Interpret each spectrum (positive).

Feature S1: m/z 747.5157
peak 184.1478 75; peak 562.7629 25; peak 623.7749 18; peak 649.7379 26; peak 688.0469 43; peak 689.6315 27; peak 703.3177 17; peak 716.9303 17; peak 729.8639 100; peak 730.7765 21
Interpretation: Ion formula probably C40H76O10P+. This ion alone may not settle the call. Much of the strong signal is not assigned to this ion. Retention 43.7 min.

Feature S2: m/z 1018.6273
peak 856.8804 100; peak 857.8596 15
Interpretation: Ion formula probably C50H93NNaO18+. This scan alone may not settle the call. Retention 44.3 min.

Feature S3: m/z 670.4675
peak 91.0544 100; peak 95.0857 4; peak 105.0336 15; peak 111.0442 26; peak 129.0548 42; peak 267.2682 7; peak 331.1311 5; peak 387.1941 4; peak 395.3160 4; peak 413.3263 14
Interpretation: Low-mass fragments fit 91.0544 C7H7+. Ranked ion formulas (unconfirmed): C40H64NO7+ (94% of fragment height). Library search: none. Retention 45.4 min.

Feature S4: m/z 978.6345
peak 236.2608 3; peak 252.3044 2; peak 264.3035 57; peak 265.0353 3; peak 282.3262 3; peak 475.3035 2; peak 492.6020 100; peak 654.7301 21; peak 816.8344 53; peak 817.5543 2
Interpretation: Composition C50H92NO17+; not identified further. This scan alone may not settle the call. Much of the strong signal is not assigned to this ion. Retention 44.5 min.

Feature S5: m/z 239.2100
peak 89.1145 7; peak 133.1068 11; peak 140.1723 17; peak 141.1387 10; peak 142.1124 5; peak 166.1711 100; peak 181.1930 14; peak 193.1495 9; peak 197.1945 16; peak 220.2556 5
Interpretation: Composition C14H27N2O+; not identified further. This scan alone may not settle the call. (p = 0.93). Retention 43.7 min.
Annotated peaks: 141.1387 C8H17N2+ loss of C6H10O

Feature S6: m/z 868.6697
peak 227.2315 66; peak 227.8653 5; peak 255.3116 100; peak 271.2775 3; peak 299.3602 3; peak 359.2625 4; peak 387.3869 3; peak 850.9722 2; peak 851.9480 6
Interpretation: Ion formula probably C46H94NO13+. This scan alone may not settle the call. Much of the strong signal is not assigned to this ion. Retention 44.8 min.

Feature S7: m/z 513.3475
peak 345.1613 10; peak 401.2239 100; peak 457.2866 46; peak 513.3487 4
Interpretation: Ion formula probably C32H50O3P+. (p = 0.72). Retention 44.9 min.
Structure candidates for C32H49O3P [M+H]+, most likely first: 12% CC(C)COp1oc2c(C(C)(C)C)cc(C(C)(C)C)cc2c2cc(C(C)(C)C)cc(C(C)(C)C)c2o1 | 8% CCCCOp1oc2c(C(C)(C)C)cc(C(C)(C)C)cc2c2cc(C(C)(C)C)cc(C(C)(C)C)c2o1 (in silico) | 4% CC(C)COp1oc2c(CC(C)C)cc(CC(C)C)cc2c2cc(CC(C)C)cc(CC(C)C)c2o1 | 76% something else
Annotated peaks: 345.1613 C20H26O3P+ | 401.2239 C24H34O3P+ | 457.2866 C28H42O3P+ loss of C4H8 | 513.3487 C32H50O3P+ precursor

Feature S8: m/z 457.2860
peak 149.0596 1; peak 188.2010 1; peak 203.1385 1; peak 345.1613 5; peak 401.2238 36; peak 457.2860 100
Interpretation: Ion formula probably C28H42O3P+. This scan alone may not settle the call. (p = 0.69). Retention 43.7 min.
Structure candidates for C28H41O3P [M+H]+, most likely first: 17% CC(C)(C)c1cc(C(C)(C)C)c2op(O)oc3c(C(C)(C)C)cc(C(C)(C)C)cc3c2c1 | 83% something else
Annotated peaks: 345.1613 C20H26O3P+ | 401.2238 C24H34O3P+ loss of C4H8 | 457.2860 C28H42O3P+ precursor

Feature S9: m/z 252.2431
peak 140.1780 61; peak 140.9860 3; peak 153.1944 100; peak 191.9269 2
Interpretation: Composition C15H30N3+; not identified further. This scan alone may not settle the call. Much of the strong signal is not assigned to this ion. Retention 44.8 min.

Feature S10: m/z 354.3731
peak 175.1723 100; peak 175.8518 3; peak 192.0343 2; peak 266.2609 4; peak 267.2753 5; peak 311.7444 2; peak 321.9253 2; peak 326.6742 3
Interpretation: Ion formula probably C23H48NO+. This scan alone may not settle the call. Much of the strong signal is not assigned to this ion. Retention 45.3 min.

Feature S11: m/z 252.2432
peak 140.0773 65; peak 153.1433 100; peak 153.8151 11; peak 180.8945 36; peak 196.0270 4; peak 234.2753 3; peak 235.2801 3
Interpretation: Composition C15H30N3+; not identified further. This scan alone may not settle the call. Much of the strong signal is not assigned to this ion. Retention 43.8 min.

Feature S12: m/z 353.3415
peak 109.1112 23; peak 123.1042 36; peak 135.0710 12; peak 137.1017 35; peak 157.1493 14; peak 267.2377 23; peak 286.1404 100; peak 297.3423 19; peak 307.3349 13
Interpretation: Composition C23H45O2+; not identified further. This scan alone may not settle the call. Much of the strong signal is not assigned to this ion. Retention 45.4 min.

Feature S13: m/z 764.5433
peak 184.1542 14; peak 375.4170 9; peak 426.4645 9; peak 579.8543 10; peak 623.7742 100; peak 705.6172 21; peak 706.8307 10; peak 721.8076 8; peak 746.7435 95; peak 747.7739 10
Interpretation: Ion formula probably C40H79NO10P+. Much of the strong signal is not assigned to this ion. Retention 44.6 min.

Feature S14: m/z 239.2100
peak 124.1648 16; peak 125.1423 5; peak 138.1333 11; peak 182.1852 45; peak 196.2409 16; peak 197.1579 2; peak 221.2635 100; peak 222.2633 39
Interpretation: Composition C14H27N2O+; not identified further. This scan alone may not settle the call. Much of the strong signal is not assigned to this ion. Retention 45.8 min.

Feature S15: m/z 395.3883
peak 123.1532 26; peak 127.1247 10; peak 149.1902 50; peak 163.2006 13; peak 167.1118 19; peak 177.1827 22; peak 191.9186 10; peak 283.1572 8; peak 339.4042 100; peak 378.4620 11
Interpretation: Composition C26H51O2+; not identified further. This scan alone may not settle the call. Much of the strong signal is not assigned to this ion. Retention 45.1 min.

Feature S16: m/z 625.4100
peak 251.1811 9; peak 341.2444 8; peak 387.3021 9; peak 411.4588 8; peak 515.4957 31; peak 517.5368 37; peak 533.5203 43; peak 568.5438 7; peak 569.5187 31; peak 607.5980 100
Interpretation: Ion formula probably C38H57O7+. This ion alone may not settle the call. Much of the strong signal is not assigned to this ion. Retention 45.4 min.

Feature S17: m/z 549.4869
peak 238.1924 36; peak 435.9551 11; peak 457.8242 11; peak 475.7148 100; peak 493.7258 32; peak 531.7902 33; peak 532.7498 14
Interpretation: Composition C35H65O4+; not identified further. This scan alone may not settle the call. Retention 45.3 min.

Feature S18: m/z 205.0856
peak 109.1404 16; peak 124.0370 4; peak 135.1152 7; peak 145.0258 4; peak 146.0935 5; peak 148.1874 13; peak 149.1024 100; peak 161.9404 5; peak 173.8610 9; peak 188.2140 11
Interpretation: Ion formula probably C12H13O3+. This scan alone may not settle the call. Much of the strong signal is not assigned to this ion. Retention 44.8 min.

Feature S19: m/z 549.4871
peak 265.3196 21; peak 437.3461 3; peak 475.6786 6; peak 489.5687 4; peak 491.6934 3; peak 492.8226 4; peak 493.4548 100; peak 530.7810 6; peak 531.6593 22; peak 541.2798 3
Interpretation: Ion formula probably C35H65O4+. This scan alone may not settle the call. Much of the strong signal is not assigned to this ion. Retention 44.3 min.

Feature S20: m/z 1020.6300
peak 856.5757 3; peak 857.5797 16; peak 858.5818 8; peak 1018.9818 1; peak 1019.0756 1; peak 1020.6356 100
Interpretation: Ion formula probably C50H93NNaO18+. The selected precursor is its M+2 isotope peak. (p = 0.71). Retention 44.5 min.

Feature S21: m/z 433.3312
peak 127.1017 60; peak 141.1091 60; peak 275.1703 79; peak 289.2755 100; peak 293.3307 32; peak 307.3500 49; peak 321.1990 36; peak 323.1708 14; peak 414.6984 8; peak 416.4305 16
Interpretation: Ion formula probably C27H45O4+. This scan alone may not settle the call. Much of the strong signal is not assigned to this ion. Retention 44.1 min.

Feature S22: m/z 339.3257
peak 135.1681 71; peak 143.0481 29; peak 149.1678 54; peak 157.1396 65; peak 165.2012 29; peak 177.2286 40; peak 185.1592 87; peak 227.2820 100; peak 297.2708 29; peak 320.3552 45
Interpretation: Ion formula probably C22H43O2+. Much of the strong signal is not assigned to this ion. Retention 44.2 min.

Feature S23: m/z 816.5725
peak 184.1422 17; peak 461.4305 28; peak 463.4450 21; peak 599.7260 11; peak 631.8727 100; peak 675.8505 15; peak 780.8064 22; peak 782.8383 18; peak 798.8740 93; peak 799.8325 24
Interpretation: Ion formula probably C44H83NO10P+. This scan alone may not settle the call. Much of the strong signal is not assigned to this ion. Retention 45.9 min.

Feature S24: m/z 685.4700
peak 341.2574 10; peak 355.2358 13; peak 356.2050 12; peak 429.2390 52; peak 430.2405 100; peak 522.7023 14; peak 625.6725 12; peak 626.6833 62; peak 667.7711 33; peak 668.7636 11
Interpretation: Reads as siloxane background ion. This scan alone may not settle the call. (p = 0.93). Retention 45.4 min.

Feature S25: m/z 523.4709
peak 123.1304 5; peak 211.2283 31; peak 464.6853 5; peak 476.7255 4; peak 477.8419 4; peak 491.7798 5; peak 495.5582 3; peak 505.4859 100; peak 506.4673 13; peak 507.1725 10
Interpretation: Composition C33H63O4+; not identified further. This scan alone may not settle the call. Retention 43.7 min.

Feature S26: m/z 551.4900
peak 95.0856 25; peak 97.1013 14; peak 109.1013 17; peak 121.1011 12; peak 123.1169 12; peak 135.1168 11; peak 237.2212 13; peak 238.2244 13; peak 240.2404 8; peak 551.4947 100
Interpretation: Low-mass fragments fit 135.1168 C10H15+, 123.1169 C9H15+, 121.1011 C9H13+, 109.1013 C8H13+, 97.1013 C7H13+, 95.0856 C7H11+. No formula scored well. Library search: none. Retention 44.8 min.

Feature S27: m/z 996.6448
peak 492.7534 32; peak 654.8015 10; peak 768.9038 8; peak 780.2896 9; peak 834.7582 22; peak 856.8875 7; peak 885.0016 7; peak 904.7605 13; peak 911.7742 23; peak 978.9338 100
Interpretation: Ion formula probably C50H94NO18+. This ion alone may not settle the call. Much of the strong signal is not assigned to this ion. Retention 44.2 min.

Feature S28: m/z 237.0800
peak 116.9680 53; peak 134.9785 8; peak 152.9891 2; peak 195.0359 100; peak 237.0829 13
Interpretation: Likely calcium adduct ion: CaC8H21O3S+. (p = 0.93). Retention 44.8 min.

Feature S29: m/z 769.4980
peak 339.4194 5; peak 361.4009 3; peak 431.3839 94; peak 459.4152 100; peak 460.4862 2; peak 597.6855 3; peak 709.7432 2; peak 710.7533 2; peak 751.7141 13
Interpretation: Ion formula probably C40H75NaO10P+. This ion alone may not settle the call. (p = 0.73). Retention 43.6 min.
Annotated peaks: 431.3839 C27H52NaO2+ | 459.4152 C29H56NaO2+

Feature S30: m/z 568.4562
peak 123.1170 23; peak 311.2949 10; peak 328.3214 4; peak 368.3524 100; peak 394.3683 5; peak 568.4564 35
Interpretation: C33H62NO6+; most likely C33H61NO6 as [M+H]+. No structure assigned. (p = 0.83). Retention 44.0 min.
Structure candidates for C33H61NO6 [M+H]+, most likely first: 21% CCCCCCCCCCCCCCCCCC(=O)OCCN1C(C)(C)CC(OC(=O)CCC(=O)O)CC1(C)C (in silico) | 79% something else
Annotated peaks: 123.1170 C9H15+ | 311.2949 C20H39O2+ | 328.3214 C20H42NO2+ | 368.3524 C23H46NO2+ | 394.3683 C25H48NO2+ | 568.4564 C33H62NO6+ precursor

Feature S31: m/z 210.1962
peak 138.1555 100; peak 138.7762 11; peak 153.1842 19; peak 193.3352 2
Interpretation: Composition C12H24N3+; not identified further. This scan alone may not settle the call. Much of the strong signal is not assigned to this ion. Retention 44.2 min.

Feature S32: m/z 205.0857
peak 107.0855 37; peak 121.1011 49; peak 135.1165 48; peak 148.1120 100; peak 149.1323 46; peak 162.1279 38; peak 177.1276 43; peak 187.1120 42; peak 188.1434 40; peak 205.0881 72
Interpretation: Ion formula probably C12H13O3+. This scan alone may not settle the call. Retention 43.8 min.

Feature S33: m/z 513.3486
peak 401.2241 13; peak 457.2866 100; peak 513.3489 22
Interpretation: Ion formula probably C32H50O3P+. (p = 0.72). Retention 43.5 min.
Structure candidates for C32H49O3P [M+H]+, most likely first: 12% CC(C)COp1oc2c(C(C)(C)C)cc(C(C)(C)C)cc2c2cc(C(C)(C)C)cc(C(C)(C)C)c2o1 | 8% CCCCOp1oc2c(C(C)(C)C)cc(C(C)(C)C)cc2c2cc(C(C)(C)C)cc(C(C)(C)C)c2o1 (in silico) | 4% CC(C)COp1oc2c(CC(C)C)cc(CC(C)C)cc2c2cc(CC(C)C)cc(CC(C)C)c2o1 | 76% something else
Annotated peaks: 401.2241 C24H34O3P+ | 457.2866 C28H42O3P+ loss of C4H8 | 513.3489 C32H50O3P+ precursor

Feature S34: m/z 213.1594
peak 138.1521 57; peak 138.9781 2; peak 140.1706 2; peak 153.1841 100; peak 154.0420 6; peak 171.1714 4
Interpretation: C11H21N2O2+; most likely C11H20N2O2 as [M+H]+. No structure assigned. Much of the strong signal is not assigned to this ion. Retention 44.0 min.

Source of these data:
Source: Homo sapiens
MS platform: LTQ Orbitrap Velos
Study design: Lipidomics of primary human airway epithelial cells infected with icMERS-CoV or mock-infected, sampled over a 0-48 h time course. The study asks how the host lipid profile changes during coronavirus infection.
Time: 48 h
Method: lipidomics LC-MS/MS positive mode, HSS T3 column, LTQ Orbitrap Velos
Material: primary human airway epithelial cells
Treatment: icMERS-CoV infection
Study: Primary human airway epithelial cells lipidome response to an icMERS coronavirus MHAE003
